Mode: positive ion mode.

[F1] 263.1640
263.1634 <100> precursor; 245.1176 <63>; 203.1067 <62> C13H15O2+ loss of C3H8O; 245.1541 <57> C16H21O2+ loss of H2O; 221.1172 <39> C13H17O3+ loss of C3H6; 123.0807 <39>; 217.1225 <38> C14H17O2+ loss of C2H6O; 109.0651 <37> C7H9O+; 107.0859 <35> C8H11+; 153.0910 <33> C9H13O2+
Which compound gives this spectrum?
Composition C16H23O3+; not identified further. Eluted at 7.0 min.

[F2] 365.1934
365.1928 <100> precursor; 305.1722 <50> C16H26NaO4+ loss of C2H4O2; 101.0601 <14> C5H9O2+; 123.0806 <14>; 109.0651 <12> C7H9O+; 99.0445 <11> C5H7O2+; 81.0705 <7> C6H9+; 95.0860 <7> C7H11+; 107.0859 <6> C8H11+; 95.0496 <6> C6H7O+
Best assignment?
C18H30NaO6+; most likely C18H30O6 as [M+Na]+. No structure assigned. Eluted at 7.1 min.

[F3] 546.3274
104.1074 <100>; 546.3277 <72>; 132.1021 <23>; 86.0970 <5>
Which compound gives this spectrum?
By mass alone: 132.1021 C6H14NO2+, 104.1074 C5H14NO+. Ranked ion formulas (unconfirmed): C27H48NO10+ (score 0.82, explains 100%); C28H52NO5S2+ (score 0.09, explains 100%). Eluted at 7.1 min.

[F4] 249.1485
249.1482 <100> precursor; 231.1378 <36> C15H19O2+ loss of H2O; 231.1019 <21>; 189.0911 <20> C12H13O2+ loss of C3H8O; 203.1067 <20> C13H15O2+ loss of C2H6O; 203.1430 <19> C14H19O+ loss of CH2O2; 189.1273 <19> C13H17O+ loss of C2H4O2; 107.0859 <17> C8H11+; 109.0288 <14> C6H5O2+; 119.0858 <14> C9H11+
Annotation?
C15H21O3+; most likely C15H20O3 as [M+H]+. No structure assigned. Eluted at 7.2 min.
Structure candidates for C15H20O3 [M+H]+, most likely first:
- parthenolide, C=C1C(=O)OC2C1CCC(C)=CCCC1(C)OC21 0.16
- Glechomafuran, Cc1coc2c1CC1OC1(C)CCC1OC1(C)C2 0.05
- CC12COC3c4cocc4CC(C)(O)C(C1)C3C2 0.05
- not listed 0.74

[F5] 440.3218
115.0757 <100> C6H11O2+; 117.0913 <68> C6H13O2+; 175.1329 <29> C9H19O3+; 97.0653 <26> C6H9O+; 173.1177 <10> C9H17O3+; 231.1589 <9> C12H23O4+; 233.1748 <8> C12H25O4+; 109.0652 <6> C7H9O+; 95.0496 <6> C6H7O+; 95.0860 <6> C7H11+
Identity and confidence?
C21H46NO8+; most likely C21H42O8 as [M+NH4]+. No structure assigned. Eluted at 7.2 min.

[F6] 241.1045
241.1046 <100> precursor; 223.1329 <20>; 205.1224 <17>; 121.1014 <16>; 95.0861 <15> C7H11+; 107.0859 <14> C8H11+; 135.1169 <13>; 195.1381 <13>; 81.0705 <13> C6H9+; 93.0704 <13> C7H9+
Which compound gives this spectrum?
Tentative composition C10H18NaO5+. Eluted at 7.2 min.

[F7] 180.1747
180.1747 <100> precursor; 134.1047 <22>; 107.0861 <10> C8H11+ loss of C4H11N; 81.0705 <10> C6H9+ loss of C6H13N; 95.0861 <8> C7H11+ loss of C5H11N; 93.0705 <7> C7H9+ loss of C5H13N; 152.1158 <7>; 121.1015 <7>; 163.1483 <6> C12H19+ loss of NH3; 79.0548 <5> C6H7+
Identity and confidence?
Composition C12H22N+; not identified further. May be an in-source fragment. Eluted at 7.3 min.

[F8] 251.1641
251.1640 <100> precursor; 233.1535 <81> C15H21O2+ loss of H2O; 191.1067 <42> C12H15O2+ loss of C3H8O; 233.1179 <35>; 109.0651 <32> C7H9O+; 107.0859 <32> C8H11+; 95.0860 <30> C7H11+; 145.1013 <29> C11H13+; 123.0807 <29>; 81.0705 <27> C6H9+
Identity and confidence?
C15H23O3+; most likely C15H22O3 as [M+H]+. No structure assigned. Eluted at 7.4 min.

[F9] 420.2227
179.1431 <100> C12H19O+; 161.1325 <64> C12H17+; 137.1325 <38> C10H17+; 81.0705 <31> C6H9+; 197.1536 <31> C12H21O2+; 95.0860 <22> C7H11+; 215.1642 <21> C12H23O3+; 119.0494 <16> C8H7O+; 105.0703 <14> C8H9+; 135.1170 <11> C10H15+
Identity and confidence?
C19H34NO9+; most likely C19H30O9 as [M+NH4]+. No structure assigned. Eluted at 7.4 min.

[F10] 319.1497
239.1277 <100> C13H19O4+ loss of C3H5NaO; 221.1172 <77> C13H17O3+ loss of C3H7NaO2; 319.1517 <75> precursor; 175.1118 <68> C12H15O+; 193.1224 <66> C12H17O2+; 179.1067 <66> C11H15O2+; 133.1013 <65>; 203.1066 <63> C13H15O2+; 166.0989 <48> C10H14O2+•; 119.0858 <43> C9H11+
Annotation?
Tentative composition C16H24NaO5+. Eluted at 7.5 min.

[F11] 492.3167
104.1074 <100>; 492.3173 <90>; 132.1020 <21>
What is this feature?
By mass alone: 132.1020 C6H14NO2+, 104.1074 C5H14NO+. Ranked ion formulas (unconfirmed): C24H46NO9+ (score 0.80, explains 100%). Eluted at 7.5 min.

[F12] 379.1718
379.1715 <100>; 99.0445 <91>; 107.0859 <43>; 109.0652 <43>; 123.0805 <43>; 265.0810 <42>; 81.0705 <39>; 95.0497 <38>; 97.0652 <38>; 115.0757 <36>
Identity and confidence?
By mass alone: 115.0757 C6H11O2+, 109.0652 C7H9O+, 107.0859 C8H11+, 99.0445 C5H7O2+, 97.0652 C6H9O+, 95.0497 C6H7O+, 81.0705 C6H9+. Ranked ion formulas (unconfirmed): C15H27N2O9+ (score 0.24, explains 95%); C16H31N2O4S2+ (score 0.18, explains 100%). Eluted at 7.5 min.

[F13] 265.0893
265.0887 <100> precursor; 235.0422 <71> C12H11O3S+ loss of C2H6; 233.0629 <53> C13H13O2S+ loss of CH4O; 250.0657 <53> C13H14O3S+•; 220.1777 <36>; 218.0396 <25> C12H10O2S+•; 248.0865 <21> C14H16O2S+•; 247.1324 <21>; 247.1689 <13>; 205.1225 <12> C13H17O2+ loss of COS
What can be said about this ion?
C14H17O3S+; most likely C14H16O3S as [M+H]+. No structure assigned. Eluted at 7.6 min.

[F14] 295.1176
295.1172 <100> precursor; 193.0496 <69> C10H9O4+; 263.0914 <40> C14H15O5+ loss of CH4O; 277.1794 <17>; 203.0702 <17> C12H11O3+ loss of C3H8O3; 211.0602 <14> C10H11O5+ loss of C5H8O; 95.0496 <14> C6H7O+; 109.0652 <13> C7H9O+; 95.0860 <13> C7H11+; 221.0809 <12> C12H13O4+ loss of C3H6O2
Best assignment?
Tentative composition C15H19O6+. Eluted at 7.7 min.

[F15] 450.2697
245.1384 <100> C12H21O5+; 227.1279 <78> C12H19O4+; 125.0964 <49> C8H13O+; 189.1122 <48> C9H17O4+; 415.2334 <40> C21H35O8+ loss of H2O + NH3; 97.1017 <31> C7H13+; 171.1017 <21> C9H15O3+; 397.2228 <19> C21H33O7+ loss of 2 H2O + NH3; 107.0860 <11> C8H11+; 83.0862 <8> C6H11+
Identity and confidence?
Tentative composition C21H40NO9+. Eluted at 7.8 min.

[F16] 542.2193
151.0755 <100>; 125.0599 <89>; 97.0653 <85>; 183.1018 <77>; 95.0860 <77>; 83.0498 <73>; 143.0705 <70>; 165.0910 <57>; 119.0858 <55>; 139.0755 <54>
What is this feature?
By mass alone: 143.0705 C7H11O3+, 125.0599 C7H9O2+, 119.0858 C9H11+, 97.0653 C6H9O+, 95.0860 C7H11+, 83.0498 C5H7O+. Ranked ion formulas (unconfirmed): C20H36N3O14+ (score 0.22, explains 100%); C29H36NO7S+ (score 0.08, explains 100%). Eluted at 7.8 min.

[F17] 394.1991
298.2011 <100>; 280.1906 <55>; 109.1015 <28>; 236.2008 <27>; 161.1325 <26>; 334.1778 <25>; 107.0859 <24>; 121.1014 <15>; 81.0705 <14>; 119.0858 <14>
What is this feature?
Precursor loses C2H4O2 to 334.1778. By mass alone: 161.1325 C12H17+, 119.0858 C9H11+, 109.1015 C8H13+, 107.0859 C8H11+, 81.0705 C6H9+. Ranked ion formulas (unconfirmed): C17H33NO7P+ (score 0.10, explains 100%). Eluted at 7.9 min.

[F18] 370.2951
370.2953 <100> precursor; 123.1170 <20> C9H15+; 81.0705 <10> C6H9+; 98.0969 <4> C6H12N+; 335.1853 <3>; 95.0860 <3> C7H11+; 154.1589 <3> C10H20N+; 107.0859 <3> C8H11+; 121.1013 <2>; 123.0809 <2>
Annotation?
Tentative composition C21H40NO4+. Eluted at 8.0 min.

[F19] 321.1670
321.1679 <100> precursor; 139.1118 <19> C9H15O+; 99.0445 <14> C5H7O2+; 191.1065 <13> C12H15O2+; 107.0859 <12> C8H11+; 95.0496 <12> C6H7O+; 95.0860 <11> C7H11+; 241.1428 <11>; 223.1325 <11> C13H19O3+ loss of C3H7NaO2; 149.0961 <10>
Annotation?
C16H26NaO5+; most likely C16H26O5 as [M+Na]+. No structure assigned. Eluted at 8.0 min.

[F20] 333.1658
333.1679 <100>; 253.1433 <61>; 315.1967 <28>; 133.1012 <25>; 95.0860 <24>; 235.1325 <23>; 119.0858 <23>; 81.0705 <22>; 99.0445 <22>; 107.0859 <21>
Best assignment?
By mass alone: 119.0858 C9H11+, 107.0859 C8H11+, 99.0445 C5H7O2+, 95.0860 C7H11+, 81.0705 C6H9+. Eluted at 8.1 min.

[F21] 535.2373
155.0703 <100> C8H11O3+; 87.0446 <37> C4H7O2+; 259.1175 <31> C12H19O6+; 173.0809 <27> C8H13O4+; 345.1538 <17> C16H25O8+; 191.0917 <10> C8H15O5+; 105.0550 <10> C4H9O3+; 109.0651 <7> C7H9O+; 95.0860 <7> C7H11+; 241.1065 <7> C12H17O5+
What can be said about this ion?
Likely CC(O)CC(=O)OC(C)CC(=O)OC(C)CC(=O)OC(C)CC(=O)OC(C)CC(=O)OC(C)CC(=O)O (C24H38O13, [M+H]+). Eluted at 8.1 min.
Structure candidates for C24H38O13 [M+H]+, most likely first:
- CC(O)CC(=O)OC(C)CC(=O)OC(C)CC(=O)OC(C)CC(=O)OC(C)CC(=O)OC(C)CC(=O)O 0.71
- not listed 0.29

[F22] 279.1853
236.1307 <100> C16H16N2+•; 237.1384 <98> C16H17N2+ loss of C3H6; 279.1848 <42> precursor; 221.1071 <24> C15H13N2+ loss of C4H10; 208.0994 <14> C14H12N2+•
Identity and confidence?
C19H23N2+; most likely C19H22N2 as [M+H]+. No structure assigned. Eluted at 8.2 min.
Structure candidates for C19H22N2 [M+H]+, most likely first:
- CCN(c1ccc(-c2cc3ccccc3[nH]2)cc1)C(C)C (in silico) 0.10
- not listed 0.90

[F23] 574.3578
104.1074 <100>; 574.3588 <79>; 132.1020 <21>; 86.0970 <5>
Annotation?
Ranked ion formulas (unconfirmed): C29H52NO10+ (score 0.75, explains 97%). If C29H52NO10+: peaks explained: 132.1020 C6H14NO2+, 104.1074 C5H14NO+, 86.0970 C5H12N+. Eluted at 8.2 min.

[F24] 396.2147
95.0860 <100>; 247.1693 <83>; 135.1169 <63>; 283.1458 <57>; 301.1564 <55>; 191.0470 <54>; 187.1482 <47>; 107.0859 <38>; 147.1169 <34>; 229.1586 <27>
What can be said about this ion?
Ranked ion formulas (unconfirmed): C17H35NO7P+ (score 0.62, explains 100%). If C17H35NO7P+: assigned ions: 301.1564 C15H26O4P+, 283.1458 C15H24O3P+, 247.1693 C16H23O2+, 229.1586 C16H21O+, 191.0470 C7H12O4P+, 187.1482 C14H19+, 147.1169 C11H15+, 135.1169 C10H15+, 107.0859 C8H11+, 95.0860 C7H11+. Eluted at 8.2 min.

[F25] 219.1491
219.1499 <100> precursor; 94.0656 <76> C6H8N+; 137.0710 <41> C7H9N2O+ loss of C6H10; 83.0861 <6> C6H11+; 100.1125 <6> C6H14N+; 159.1169 <5> C12H15+ loss of CH4N2O; 145.1012 <4> C11H13+ loss of C2H6N2O; 173.1324 <4>; 119.0858 <3> C9H11+; 201.1274 <3>
Best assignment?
Likely 1-cyclohexyl-3-phenylurea, O=C(Nc1ccccc1)NC1CCCCC1 (C13H18N2O, [M+H]+). Eluted at 8.3 min.
Structure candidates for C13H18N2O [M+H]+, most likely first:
- 1-cyclohexyl-3-phenylurea, O=C(Nc1ccccc1)NC1CCCCC1 0.77
- not listed 0.23

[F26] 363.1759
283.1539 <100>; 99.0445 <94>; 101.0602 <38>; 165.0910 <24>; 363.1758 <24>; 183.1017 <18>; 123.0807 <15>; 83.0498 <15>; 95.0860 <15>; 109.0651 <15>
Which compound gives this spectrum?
By mass alone: 109.0651 C7H9O+, 101.0602 C5H9O2+, 99.0445 C5H7O2+, 95.0860 C7H11+, 83.0498 C5H7O+. Eluted at 8.3 min.

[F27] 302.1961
210.1489 <100> C12H20NO2+ loss of C3H8O3; 109.1016 <81> C8H13+; 203.1795 <58>; 242.1751 <56> C13H24NO3+ loss of C2H4O2; 249.1849 <50>; 123.1171 <40> C9H15+; 81.0705 <40> C6H9+; 121.1014 <38>; 95.0860 <31> C7H11+; 107.0859 <26> C8H11+
Best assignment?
C15H28NO5+; most likely C15H27NO5 as [M+H]+. No structure assigned. Eluted at 8.3 min.

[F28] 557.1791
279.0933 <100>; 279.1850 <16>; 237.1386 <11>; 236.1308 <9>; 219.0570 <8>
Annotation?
Tentative composition C36H31O2P2+. Another ion of the same compound would help confirm this. Eluted at 8.4 min.

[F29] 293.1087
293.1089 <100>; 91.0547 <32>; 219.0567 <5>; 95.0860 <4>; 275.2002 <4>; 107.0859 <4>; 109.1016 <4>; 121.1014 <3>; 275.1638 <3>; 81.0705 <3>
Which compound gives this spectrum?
Tentative composition C19H18OP+. Eluted at 8.5 min.

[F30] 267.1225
119.0494 <100> C8H7O+; 95.0860 <18> C7H11+; 249.1850 <18>; 107.0859 <15> C8H11+; 81.0705 <15> C6H9+; 249.1487 <14>; 109.0651 <13> C7H9O+; 93.0704 <13> C7H9+; 121.1014 <13>; 83.0497 <12> C5H7O+
Annotation?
C14H19O5+; most likely C14H18O5 as [M+H]+. No structure assigned. Eluted at 8.5 min.

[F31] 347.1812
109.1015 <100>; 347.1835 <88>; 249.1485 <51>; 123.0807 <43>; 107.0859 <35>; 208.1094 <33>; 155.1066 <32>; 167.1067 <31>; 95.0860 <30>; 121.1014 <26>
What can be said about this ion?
By mass alone: 155.1066 C9H15O2+, 109.1015 C8H13+, 107.0859 C8H11+, 95.0860 C7H11+. Eluted at 8.6 min.

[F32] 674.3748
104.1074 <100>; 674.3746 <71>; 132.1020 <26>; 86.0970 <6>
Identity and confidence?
Ranked ion formulas (unconfirmed): C33H56NO13+ (score 0.82, explains 100%). If C33H56NO13+: assigned ions: 132.1020 C6H14NO2+, 104.1074 C5H14NO+, 86.0970 C5H12N+. Eluted at 8.6 min.

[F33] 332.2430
147.1169 <100> C11H15+; 187.1481 <94> C14H19+; 85.0654 <39> C5H9O+; 205.1587 <39> C14H21O+; 135.1170 <37> C10H15+; 223.1692 <35> C14H23O2+; 95.0861 <32> C7H11+; 145.1012 <25> C11H13+; 81.0705 <24> C6H9+; 109.1015 <22> C8H13+
Annotation?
Tentative composition C17H34NO5+. Eluted at 8.6 min.
Structure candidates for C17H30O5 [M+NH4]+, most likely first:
- CC(=O)OC1CCC(C)(O)C2C(O)C(C(C)CO)CCC12C 0.14
- CC(=O)OCC(C)C1CCC2(C)C(O)CCC(C)(O)C2C1O 0.11
- CC(=O)OC1C(C(C)CO)CC(O)C2(C)CCC(O)C(C)C12 0.05
- not listed 0.70

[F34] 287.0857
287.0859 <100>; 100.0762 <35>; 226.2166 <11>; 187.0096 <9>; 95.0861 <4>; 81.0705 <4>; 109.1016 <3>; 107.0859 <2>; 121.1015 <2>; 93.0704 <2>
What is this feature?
By mass alone: 107.0859 C8H11+, 100.0762 C5H10NO+, 95.0861 C7H11+, 93.0704 C7H9+, 81.0705 C6H9+. Eluted at 8.7 min.

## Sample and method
Source given for the study: Lingulodinium
MS platform: Q Exactive
Preparation in this study: PPL solid-phase extraction of seawater DOM and sea spray aerosol samples; untargeted LC-MS/MS on a Q Exactive in positive mode.
Sample: material: sea spray aerosol (PPL extracted); method: positive mode; setting: coastal pier, red tide bloom
Data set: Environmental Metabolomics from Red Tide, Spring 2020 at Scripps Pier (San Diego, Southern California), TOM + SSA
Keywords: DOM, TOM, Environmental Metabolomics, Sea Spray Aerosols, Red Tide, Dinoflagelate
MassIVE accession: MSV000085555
